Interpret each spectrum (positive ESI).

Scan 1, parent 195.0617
59.0491; 100 [C3H7O+] / 60.0524; 47 / 61.0532; 8 / 89.0592; 15 [C4H9O2+] / 93.0694; 9 [C7H9+] / 107.0850; 12
121.0641; 10 [C8H9O+ (loss of H3NaO3)] / 135.0434; 11 [C8H7O2+ (loss of H5NaO2)] / 135.0798; 21 / 149.0592; 9 / 149.0954; 21 / 153.0903; 12
177.0898; 10 / 195.0619; 77 [precursor]
What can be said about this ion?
C8H12NaO4+; most likely C8H12O4 as [M+Na]+. No structure assigned. This ion alone may not settle the call. Retention time: 203 s.

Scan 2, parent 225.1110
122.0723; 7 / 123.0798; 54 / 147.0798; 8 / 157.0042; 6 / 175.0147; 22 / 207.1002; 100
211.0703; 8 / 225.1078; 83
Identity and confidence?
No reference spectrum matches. Candidate ion formulas, none certain: C12H17O4+ (score 0.95, explains 57%). Top candidate: [M+H]+ of C12H16O4. Assuming C12H17O4+: fragments: 207.1002 C12H15O3+, 147.0798 C10H11O+, 123.0798 C8H11O+. Neutral losses: H2O to 207.1002. Retention time: 74 s.

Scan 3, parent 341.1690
87.0436; 3 [C4H7O2+] / 89.0592; 7 [C4H9O2+] / 103.0385; 10 [C4H7O3+] / 123.0788; 3 / 133.0853; 4 [C6H13O3+] / 281.1116; 2 [C13H17N2O5+ (loss of C3H8O)]
282.1563; 13 [C14H22N2O4+•] / 309.1064; 2 / 309.1436; 3 [C15H21N2O5+ (loss of CH4O)] / 323.1201; 5 / 323.1596; 3 / 324.1066; 2
326.1454; 3 [C15H22N2O6+•] / 341.1703; 100 [precursor]
Best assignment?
Ion formula probably C16H25N2O6+. This ion alone may not settle the call. Retention time: 189 s.

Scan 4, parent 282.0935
97.0279; 4 [C5H5O2+] / 103.0385; 4 [C4H7O3+] / 111.0435; 7 [C6H7O2+] / 127.0383; 7 [C6H7O3+] / 132.1012; 4 [C6H14NO2+] / 136.0611; 6
139.0381; 5 [C7H7O3+] / 182.0779; 11 [C7H13NNaO3+] / 187.0591; 3 [C8H11O5+ (loss of C3H6NNaO)] / 208.0567; 4 [C8H11NNaO4+ (loss of C3H6O2)] / 229.0691; 4 [C10H13O6+ (loss of CH4NNa)] / 247.0797; 3
267.0699; 51 [C10H14NNaO6+•] / 282.0933; 100 [precursor]
Best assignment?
C11H17NNaO6+; most likely C11H17NO6 as [M+Na]+. No structure assigned. Likely class: Carboxylic acids and derivatives. This ion alone may not settle the call. Retention time: 72 s.

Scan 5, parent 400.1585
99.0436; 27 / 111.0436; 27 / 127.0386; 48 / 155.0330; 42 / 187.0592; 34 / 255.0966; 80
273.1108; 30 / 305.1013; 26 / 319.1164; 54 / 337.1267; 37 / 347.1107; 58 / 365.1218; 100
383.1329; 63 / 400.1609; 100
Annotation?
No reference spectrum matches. No confident formula. Neutral losses: NH3 to 383.1329, H2O + NH3 to 365.1218. Low-mass fragments fit 155.0330 C7H7O4+, 127.0386 C6H7O3+, 111.0436 C6H7O2+, 99.0436 C5H7O2+. Retention time: 193 s.

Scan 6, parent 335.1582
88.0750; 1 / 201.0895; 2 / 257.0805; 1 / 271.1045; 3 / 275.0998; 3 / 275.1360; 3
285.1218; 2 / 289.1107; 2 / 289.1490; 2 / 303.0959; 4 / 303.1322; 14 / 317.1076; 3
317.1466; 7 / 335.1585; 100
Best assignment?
Ion formula C17H23N2O5+; adduct and structure open. Retention time: 209 s.

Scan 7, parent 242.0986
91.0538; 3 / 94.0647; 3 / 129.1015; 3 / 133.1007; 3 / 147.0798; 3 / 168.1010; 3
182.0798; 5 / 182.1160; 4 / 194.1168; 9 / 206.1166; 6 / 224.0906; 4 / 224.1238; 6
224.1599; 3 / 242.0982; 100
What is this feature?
Ion formula C9H17NNaO5+; adduct and structure open. This ion alone may not settle the call. Retention time: 97 s.

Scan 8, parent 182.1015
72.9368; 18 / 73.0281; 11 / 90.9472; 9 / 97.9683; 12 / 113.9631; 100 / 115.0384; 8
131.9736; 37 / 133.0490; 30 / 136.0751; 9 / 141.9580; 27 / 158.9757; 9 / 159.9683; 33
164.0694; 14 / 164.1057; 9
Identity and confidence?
Ion formula probably C6H16NO5+. This ion alone may not settle the call. Some main peaks are unassigned, so the spectrum may be mixed. Retention time: 58 s.

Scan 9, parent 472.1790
70.0649; 35 / 89.0590; 39 [C4H9O2+] / 111.0434; 55 [C6H7O2+] / 331.1159; 45 [C18H19O6+] / 359.1111; 50 [C19H19O7+] / 373.1245; 48
377.1247; 40 / 391.1387; 64 / 401.1155; 36 / 405.1192; 47 / 409.1523; 42 / 419.1319; 92 [C21H23O9+ (loss of 2 H2O + NH3)]
437.1462; 100 / 455.1552; 39
Annotation?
Ion formula C21H30NO11+; adduct and structure open. Retention time: 224 s.

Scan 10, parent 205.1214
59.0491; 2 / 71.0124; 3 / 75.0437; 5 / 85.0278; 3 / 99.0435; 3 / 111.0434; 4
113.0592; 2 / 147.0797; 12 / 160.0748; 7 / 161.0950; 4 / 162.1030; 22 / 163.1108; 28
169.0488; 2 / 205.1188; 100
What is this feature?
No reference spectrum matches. Candidate ion formulas, none certain: C13H17O2+ (score 0.85, explains 77%). Assuming C13H17O2+: fragment formulas: 163.1108 C11H15O+, 161.0950 C11H13O+, 147.0797 C10H11O+, 113.0592 C6H9O2+, 111.0434 C6H7O2+, 99.0435 C5H7O2+, 85.0278 C4H5O2+, 75.0437 C3H7O2+, 71.0124 C3H3O2+, 59.0491 C3H7O+. Neutral losses: C2H2O to 163.1108. Retention time: 135 s.

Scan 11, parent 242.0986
98.0595; 2 [C5H8NO+] / 110.0594; 3 [C6H8NO+] / 128.0700; 2 [C6H10NO2+] / 136.0751; 2 [C8H10NO+] / 152.0699; 2 [C8H10NO2+ (loss of CH7NaO3)] / 162.0540; 4
164.0690; 2 [C9H10NO2+ (loss of H7NaO3)] / 168.1010; 3 [C9H14NO2+ (loss of H3NaO3)] / 168.1374; 2 / 182.0793; 3 [C9H12NO3+ (loss of H5NaO2)] / 182.1159; 3 / 224.0893; 5
224.1255; 4 / 242.0987; 100 [precursor]
Best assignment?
Ion formula probably C9H17NNaO5+. Retention time: 75 s.

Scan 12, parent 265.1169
136.0750; 1 [C8H10NO+] / 204.1009; 1 [C12H14NO2+ (loss of CH3NO2)] / 205.0996; 2 / 220.0961; 1 [C12H14NO3+ (loss of CH3NO)] / 220.1320; 1 / 221.1281; 1 [C12H17N2O2+ (loss of CO2)]
229.1316; 1 / 233.0921; 2 / 233.1273; 2 / 247.1065; 17 [C13H15N2O3+ (loss of H2O)] / 247.1425; 5 / 248.0896; 1 [C13H14NO4+ (loss of NH3)]
248.1272; 1 / 265.1169; 100 [precursor]
Best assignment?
Ion formula C13H17N2O4+; adduct and structure open. A better scan would help confirm this. Retention time: 186 s.

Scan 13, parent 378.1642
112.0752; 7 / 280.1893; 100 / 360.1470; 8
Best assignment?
Ion formula probably C18H24N3O6+. This ion alone may not settle the call. Retention time: 192 s.

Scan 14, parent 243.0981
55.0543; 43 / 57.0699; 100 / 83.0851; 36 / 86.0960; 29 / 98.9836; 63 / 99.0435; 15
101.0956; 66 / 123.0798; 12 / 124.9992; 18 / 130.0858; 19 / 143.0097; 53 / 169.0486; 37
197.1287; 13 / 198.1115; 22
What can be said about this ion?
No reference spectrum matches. No confident formula. Low-mass fragments fit 169.0486 C8H9O4+, 130.0858 C6H12NO2+, 123.0798 C8H11O+, 101.0956 C6H13O+, 99.0435 C5H7O2+, 86.0960 C5H12N+, 83.0851 C6H11+, 57.0699 C4H9+, 55.0543 C4H7+. Commonly read as 86.0960 (leucine or isoleucine immonium), though other structures fit. Retention time: 178 s.

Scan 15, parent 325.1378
122.0705; 11 / 136.0751; 25 [C8H10NO+] / 137.0592; 12 [C8H9O2+] / 179.0690; 25 [C10H11O3+] / 196.0957; 24 [C10H14NO3+] / 262.1064; 9 [C14H16NO4+ (loss of CH5NO2)]
265.1167; 11 [C13H17N2O4+ (loss of C2H4O2)] / 275.1011; 11 [C14H15N2O4+ (loss of CH6O2)] / 279.1317; 12 [C14H19N2O4+ (loss of CH2O2)] / 293.1122; 20 [C14H17N2O5+ (loss of CH4O)] / 307.1267; 35 [C15H19N2O5+ (loss of H2O)] / 307.1714; 21
308.1108; 21 [C15H18NO6+ (loss of NH3)] / 325.1376; 100 [precursor]
What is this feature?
Ion formula C15H21N2O6+; adduct and structure open. A better scan would help confirm this. Retention time: 171 s.

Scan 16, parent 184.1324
110.0595; 9 [C6H8NO+ (loss of C4H10O)] / 110.0959; 5 [C7H12N+ (loss of C3H6O2)] / 124.0751; 10 [C7H10NO+ (loss of C3H8O)] / 124.1114; 5 [C8H14N+ (loss of C2H4O2)] / 125.0591; 11 [C7H9O2+ (loss of C3H9N)] / 125.1067; 5
126.0907; 20 [C7H12NO+ (loss of C3H6O)] / 142.0856; 8 [C7H12NO2+ (loss of C3H6)] / 152.0701; 7 / 152.1062; 57 [C9H14NO+ (loss of CH4O)] / 166.0490; 29 / 166.0850; 6
167.0263; 5 / 184.1321; 100 [precursor]
Identity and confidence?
C10H18NO2+; most likely C10H17NO2 as [M+H]+. No structure assigned. Retention time: 127 s.

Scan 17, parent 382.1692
60.0443; 20 [C2H6NO+] / 84.0439; 22 [C4H6NO+] / 97.0278; 12 [C5H5O2+] / 98.0595; 22 [C5H8NO+] / 100.0751; 12 [C5H10NO+] / 110.0594; 18 [C6H8NO+]
111.0434; 11 [C6H7O2+] / 126.0543; 87 [C6H8NO2+] / 138.0543; 83 [C7H8NO2+] / 144.0648; 64 [C6H10NO3+] / 168.0647; 37 [C8H10NO3+] / 186.0752; 80 [C8H12NO4+]
190.1064; 45 [C8H16NO4+] / 204.0857; 100 [C8H14NO5+]
What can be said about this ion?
Tentatively alpha-Fucp-(1->3)-GlcpNAcOMe, COC1OC(CO)C(O)C(OC2OC(C)C(O)C(O)C2O)C1NC(C)=O or a related isomer (C15H27NO10, [M+H]+). Likely class: Organooxygen compounds. Retention time: 78 s.

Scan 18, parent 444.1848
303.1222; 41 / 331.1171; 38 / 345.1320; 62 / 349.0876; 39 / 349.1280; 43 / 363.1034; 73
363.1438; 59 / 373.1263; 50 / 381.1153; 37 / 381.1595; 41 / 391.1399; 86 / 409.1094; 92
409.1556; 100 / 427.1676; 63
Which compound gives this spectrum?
Ion formula C20H30NO10+; adduct and structure open. A better scan would help confirm this. Retention time: 223 s.

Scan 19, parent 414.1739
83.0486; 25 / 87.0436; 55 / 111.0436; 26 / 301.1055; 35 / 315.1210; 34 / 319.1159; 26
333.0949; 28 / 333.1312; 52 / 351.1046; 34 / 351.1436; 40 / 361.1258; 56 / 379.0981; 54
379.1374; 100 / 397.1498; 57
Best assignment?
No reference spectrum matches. No confident formula. Neutral losses: H2O + NH3 to 379.1374. Low-mass fragments fit 111.0436 C6H7O2+, 87.0436 C4H7O2+, 83.0486 C5H7O+. Retention time: 216 s.

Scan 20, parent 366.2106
60.0808; 37 [C3H10N+] / 83.0487; 31 [C5H7O+] / 85.0279; 40 [C4H5O2+] / 88.0753; 60 [C4H10NO+] / 98.0596; 35 [C5H8NO+] / 98.0960; 27 [C6H12N+]
99.0435; 28 [C5H7O2+] / 111.0435; 35 [C6H7O2+] / 129.0538; 33 [C6H9O3+] / 132.1012; 48 [C6H14NO2+] / 156.1012; 40 [C8H14NO2+] / 170.0803; 47 [C8H12NO3+]
174.1116; 100 [C8H16NO3+] / 188.1271; 83 [C9H18NO3+]
Best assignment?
C16H32NO8+; most likely C16H31NO8 as [M+H]+. No structure assigned. Retention time: 117 s.

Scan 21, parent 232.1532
84.0440; 15 / 85.0644; 21 [C5H9O+] / 111.0435; 24 [C6H7O2+] / 127.0748; 71 [C7H11O2+] / 133.0753; 24 / 140.0698; 32
144.0650; 25 / 155.0694; 100 [C8H11O3+ (loss of C3H11NO)] / 168.0647; 51 / 183.0642; 25 / 187.0954; 17 [C9H15O4+ (loss of C2H7N)] / 197.0795; 19
200.0906; 27 / 215.0903; 61
What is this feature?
Ion formula probably C11H22NO4+. Retention time: 215 s.

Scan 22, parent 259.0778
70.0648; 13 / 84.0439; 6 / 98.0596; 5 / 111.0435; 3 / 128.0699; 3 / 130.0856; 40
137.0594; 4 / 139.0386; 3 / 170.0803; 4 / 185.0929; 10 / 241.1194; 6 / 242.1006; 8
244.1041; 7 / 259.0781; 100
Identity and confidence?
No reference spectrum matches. No confident formula. Low-mass fragments fit 128.0699 C6H10NO2+, 98.0596 C5H8NO+, 84.0439 C4H6NO+. Retention time: 97 s.

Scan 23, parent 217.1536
81.0695; 5 [C6H9+] / 86.0959; 63 [C5H12N+] / 95.0849; 7 [C7H11+] / 101.0591; 5 [C5H9O2+] / 111.0435; 10 [C6H7O2+] / 111.0799; 5 [C7H11O+]
129.0903; 7 [C7H13O2+ (loss of C3H8N2O)] / 139.0383; 8 / 139.0749; 5 [C8H11O2+ (loss of C2H10N2O)] / 146.1168; 100 [C7H16NO2+ (loss of C3H5NO)] / 153.0903; 5 [C9H13O2+ (loss of CH8N2O)] / 157.0748; 7
157.1328; 14 [C8H17N2O+ (loss of C2H4O2)] / 185.0696; 20
Annotation?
C10H21N2O3+; most likely C10H20N2O3 as [M+H]+. No structure assigned. Likely class: Carboxylic acids and derivatives. Retention time: 214 s.

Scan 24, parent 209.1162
122.0721; 3 / 149.0588; 3 [C9H9O2+ (loss of C3H8O)] / 149.0955; 58 [C10H13O+ (loss of C2H4O2)] / 167.0807; 29 / 191.1170; 4 / 192.1004; 2
195.0757; 9 / 209.1161; 100 [precursor]
What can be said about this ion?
C12H17O3+; most likely C12H16O3 as [M+H]+. No structure assigned. Retention time: 136 s.

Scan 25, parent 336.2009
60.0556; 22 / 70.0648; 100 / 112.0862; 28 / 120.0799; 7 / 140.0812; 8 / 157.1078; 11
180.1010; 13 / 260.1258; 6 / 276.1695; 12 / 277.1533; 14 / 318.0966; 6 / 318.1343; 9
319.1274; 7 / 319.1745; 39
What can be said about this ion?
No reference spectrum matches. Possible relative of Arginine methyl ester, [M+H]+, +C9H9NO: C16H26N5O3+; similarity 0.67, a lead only. Candidate ion formulas, none certain: C16H26N5O3+ (score 0.85, explains 79%). Top candidate: [M+H]+ of C16H25N5O3. Assuming C16H26N5O3+: fragments: 319.1745 C16H23N4O3+, 277.1533 C15H21N2O3+, 276.1695 C15H22N3O2+, 180.1010 C10H14NO2+, 157.1078 C6H13N4O+, 140.0812 C6H10N3O+, 120.0799 C8H10N+, 112.0862 C5H10N3+, 70.0648 C4H8N+. Neutral losses: NH3 to 319.1745. Retention time: 174 s.

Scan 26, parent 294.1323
120.0802; 7 [C8H10N+] / 180.1010; 5 [C10H14NO2+] / 188.0695; 16 [C11H10NO2+] / 202.0851; 6 [C12H12NO2+ (loss of C3H8O3)] / 220.1315; 5 [C13H18NO2+ (loss of C2H2O3)] / 230.0800; 8 [C13H12NO3+ (loss of C2H8O2)]
234.1102; 9 / 248.1260; 7 [C14H18NO3+ (loss of CH2O2)] / 262.1060; 100 [C14H16NO4+ (loss of CH4O)] / 276.1220; 9 [C15H18NO4+ (loss of H2O)] / 276.1586; 5 / 276.1944; 5
294.1322; 76 [precursor]
Annotation?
C15H20NO5+; most likely C15H19NO5 as [M+H]+. No structure assigned. Retention time: 230 s.

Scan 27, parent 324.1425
226.1426; 11 [C12H20NO3+ (loss of C4H2O3)] / 232.0946; 13 / 246.1106; 23 [C14H16NO3+ (loss of C2H6O3)] / 260.1259; 11 [C15H18NO3+ (loss of CH2O2 + H2O)] / 264.1189; 15 / 274.1061; 15 [C15H16NO4+ (loss of CH6O2)]
278.1380; 13 [C15H20NO4+ (loss of CH2O2)] / 292.0802; 12 / 292.1169; 30 [C15H18NO5+ (loss of CH4O)] / 306.0966; 19 / 306.1325; 51 [C16H20NO5+ (loss of H2O)] / 306.1689; 13
307.1205; 14 / 324.1433; 100 [precursor]
What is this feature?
C16H22NO6+; most likely C16H21NO6 as [M+H]+. No structure assigned. Retention time: 224 s.

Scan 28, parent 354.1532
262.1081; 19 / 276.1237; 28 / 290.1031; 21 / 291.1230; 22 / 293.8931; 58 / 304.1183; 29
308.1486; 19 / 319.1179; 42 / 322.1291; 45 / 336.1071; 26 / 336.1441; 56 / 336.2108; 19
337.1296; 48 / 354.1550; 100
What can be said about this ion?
Ion formula probably C17H24NO7+. This ion alone may not settle the call. Retention time: 230 s.

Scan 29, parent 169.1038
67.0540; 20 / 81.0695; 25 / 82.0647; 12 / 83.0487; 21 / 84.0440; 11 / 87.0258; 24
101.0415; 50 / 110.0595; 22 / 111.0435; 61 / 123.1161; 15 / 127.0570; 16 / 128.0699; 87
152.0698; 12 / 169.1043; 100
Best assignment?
Ion formula probably C10H17S+. The call may need more than this one scan. Retention time: 90 s.

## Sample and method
Listed for the study as a whole: environmental samples, Synechococcus
Mass spectrometer: Q Exactive Plus
Study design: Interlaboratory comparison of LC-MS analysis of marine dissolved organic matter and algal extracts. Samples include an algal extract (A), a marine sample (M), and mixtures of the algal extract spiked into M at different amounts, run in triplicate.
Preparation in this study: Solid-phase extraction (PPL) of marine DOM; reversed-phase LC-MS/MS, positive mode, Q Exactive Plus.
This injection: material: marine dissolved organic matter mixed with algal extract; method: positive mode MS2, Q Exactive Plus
Dataset: DOM Inter-Laboratory-LCMS-2021-Lab030
